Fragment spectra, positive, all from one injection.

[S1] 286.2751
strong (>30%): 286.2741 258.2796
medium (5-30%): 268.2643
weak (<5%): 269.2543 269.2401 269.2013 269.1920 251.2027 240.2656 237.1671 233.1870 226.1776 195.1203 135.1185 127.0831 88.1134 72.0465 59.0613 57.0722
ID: Tentative formulas, best first: C17H36NO2+, score 0.76. Top candidate: [M+H]+ of C17H35NO2. Assuming C17H36NO2+: fragment formulas: 268.2643 C17H34NO+, 258.2796 C16H36NO+. It comes off at 116 s.

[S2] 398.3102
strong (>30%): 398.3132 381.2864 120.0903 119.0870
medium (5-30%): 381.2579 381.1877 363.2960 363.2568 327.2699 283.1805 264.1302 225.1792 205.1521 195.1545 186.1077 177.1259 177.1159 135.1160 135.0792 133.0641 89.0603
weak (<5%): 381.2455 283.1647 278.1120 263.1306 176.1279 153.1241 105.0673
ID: Neutral losses: NH3 to 381.2864. Small ions: 119.0870 C9H11+, 89.0603 C4H9O2+. It comes off at 38 s.

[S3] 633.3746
strong (>30%): 616.1718 335.1256 [C19H20NaO4+] 321.2429
medium (5-30%): 573.3307 571.3400 [C35H48NaO5+ (C2H6O2 lost)] 571.2054 560.1605 299.1419 [C20H20NaO+]
weak (<5%): 615.4445 615.1714 573.2735 573.2465 571.1924 571.1700 557.1776 429.1593 427.1493 367.2749 367.2067
ID: C37H54NaO7+; most likely C37H54O7 as [M+Na]+. No structure assigned. It comes off at 64 s.

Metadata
Organism: Homo sapiens
This injection: treatment: peak exercise; method: reversed-phase LC-MS, positive mode, QTOF; clinical group: scleroderma with PAH; material: plasma
Dataset: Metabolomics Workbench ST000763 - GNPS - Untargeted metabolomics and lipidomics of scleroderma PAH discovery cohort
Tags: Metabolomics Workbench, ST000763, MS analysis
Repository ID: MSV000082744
